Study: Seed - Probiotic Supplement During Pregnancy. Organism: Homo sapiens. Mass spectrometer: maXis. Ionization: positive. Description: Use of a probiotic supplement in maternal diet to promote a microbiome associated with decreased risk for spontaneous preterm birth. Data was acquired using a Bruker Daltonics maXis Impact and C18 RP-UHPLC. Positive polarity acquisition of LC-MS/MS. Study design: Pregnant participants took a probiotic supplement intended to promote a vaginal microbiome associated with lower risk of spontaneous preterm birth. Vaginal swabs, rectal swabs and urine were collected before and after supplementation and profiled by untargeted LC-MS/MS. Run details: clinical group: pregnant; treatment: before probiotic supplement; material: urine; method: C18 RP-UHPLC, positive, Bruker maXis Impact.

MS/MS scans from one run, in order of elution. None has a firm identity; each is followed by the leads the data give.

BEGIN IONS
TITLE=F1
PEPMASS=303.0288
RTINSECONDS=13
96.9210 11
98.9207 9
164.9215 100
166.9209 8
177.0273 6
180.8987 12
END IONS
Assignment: Likely inorganic or metal-containing ion.

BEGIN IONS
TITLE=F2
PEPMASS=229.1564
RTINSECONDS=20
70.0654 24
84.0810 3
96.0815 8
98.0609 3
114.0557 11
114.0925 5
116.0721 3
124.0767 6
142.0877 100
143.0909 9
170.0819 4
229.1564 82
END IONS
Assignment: [M]+ of C11H21N2O3; best candidate, uncertain: Tmap, CC(C(=O)N1CCCC1C(=O)[O-])[N+](C)(C)C.
Fragment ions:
  70.0654 C4H8N+
  96.0815 C6H10N+
  114.0557 C5H8NO2+
  114.0925 C6H12NO+
  124.0767 C7H10NO+
  142.0877 C7H12NO2+
  229.1564 C11H21N2O3+ precursor
Ranked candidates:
  68% Tmap, CC(C(=O)N1CCCC1C(=O)[O-])[N+](C)(C)C as [M]+
  3% C[N+](C)(C)CCC(=O)N1CCCC1C(=O)O as [M]+ (in silico)
  29% not listed

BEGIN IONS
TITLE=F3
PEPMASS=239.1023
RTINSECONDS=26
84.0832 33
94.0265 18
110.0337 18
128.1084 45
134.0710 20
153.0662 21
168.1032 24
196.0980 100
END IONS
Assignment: Ion C9H16N2NaO4+, likely [M+Na]+ of C9H16N2O4; structure open. Class: Carboxylic acids and derivatives. A better scan would help confirm this.
Fragment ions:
  94.0265 C3H5NNaO+
  128.1084 C7H14NO+
  153.0662 C7H9N2O2+
  168.1032 C9H14NO2+
Ranked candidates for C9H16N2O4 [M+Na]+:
  14% N-acetyltheanine, CCNC(=O)CCC(NC(C)=O)C(=O)O
  86% not listed

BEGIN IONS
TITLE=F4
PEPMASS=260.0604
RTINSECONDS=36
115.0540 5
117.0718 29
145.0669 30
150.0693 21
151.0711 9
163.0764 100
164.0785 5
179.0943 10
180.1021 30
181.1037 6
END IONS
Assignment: Best ion formula, uncertain: C10H14NO5S+.
Fragment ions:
  115.0540 C9H7+
  150.0693 C9H10O2+•
  163.0764 C10H11O2+
  179.0943 C10H13NO2+•
  180.1021 C10H14NO2+

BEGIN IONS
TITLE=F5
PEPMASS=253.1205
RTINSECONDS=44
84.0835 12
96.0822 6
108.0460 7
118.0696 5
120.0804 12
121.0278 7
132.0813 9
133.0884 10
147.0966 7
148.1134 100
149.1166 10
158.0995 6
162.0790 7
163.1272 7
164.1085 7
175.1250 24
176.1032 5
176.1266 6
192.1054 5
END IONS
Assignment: Best ion formula, uncertain: C12H17N2O4+. A better scan would help confirm this.
Fragment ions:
  96.0822 C6H10N+
  108.0460 C6H6NO+
  132.0813 C9H10N+
  148.1134 C10H14N+
  164.1085 C10H14NO+
  175.1250 C11H15N2+

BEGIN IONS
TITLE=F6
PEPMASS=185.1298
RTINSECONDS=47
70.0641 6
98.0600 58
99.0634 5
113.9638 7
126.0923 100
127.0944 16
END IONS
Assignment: Likely N-[3-(2-oxopyrrolidin-1-yl)propyl]acetamide, CC(=O)NCCCN1CCCC1=O (C9H16N2O2, [M+H]+). Class: Pyrrolidines.
Fragment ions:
  98.0600 C5H8NO+
  126.0923 C7H12NO+ from *CCCN1CCCC1=O
Ranked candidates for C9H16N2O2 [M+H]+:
  75% N-[3-(2-oxopyrrolidin-1-yl)propyl]acetamide, CC(=O)NCCCN1CCCC1=O
  25% not listed

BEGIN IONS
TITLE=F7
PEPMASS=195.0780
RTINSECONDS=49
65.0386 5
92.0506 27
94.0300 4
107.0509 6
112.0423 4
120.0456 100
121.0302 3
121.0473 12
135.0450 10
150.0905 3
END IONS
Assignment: Likely 4-Aminohippuric acid, Nc1ccc(C(=O)NCC(=O)O)cc1 (C9H10N2O3, [M+H]+). Class: Benzene and substituted derivatives.
Fragment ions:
  65.0386 C5H5+
  92.0506 C6H6N+ from *c1ccc(N)cc1
  107.0509 C7H7O+
  120.0456 C7H6NO+ from *C(=O)c1ccc(N)cc1
  135.0450 C8H7O2+
Ranked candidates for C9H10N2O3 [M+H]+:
  82% 4-Aminohippuric acid, Nc1ccc(C(=O)NCC(=O)O)cc1
  18% not listed

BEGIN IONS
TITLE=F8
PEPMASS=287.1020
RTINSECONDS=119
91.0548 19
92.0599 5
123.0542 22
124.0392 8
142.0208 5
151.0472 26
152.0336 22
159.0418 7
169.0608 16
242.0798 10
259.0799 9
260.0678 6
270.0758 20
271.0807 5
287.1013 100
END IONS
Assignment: Best structure, with high confidence: Phenylacetylglutamine, NC(=O)CCC(NC(=O)Cc1ccccc1)C(=O)O (C13H16N2O4, [M+Na]+). Class: Carboxylic acids and derivatives.
Fragment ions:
  91.0548 C7H7+ benzyl/tropylium
  123.0542 C4H8N2NaO+
  124.0392 C6H6NO2+
  152.0336 C5H7NNaO3+
  242.0798 C12H13NNaO3+
  270.0758 C13H13NNaO4+
  287.1013 C13H16N2NaO4+ precursor
Ranked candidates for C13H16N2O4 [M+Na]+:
  94% Phenylacetylglutamine, NC(=O)CCC(NC(=O)Cc1ccccc1)C(=O)O
  6% not listed
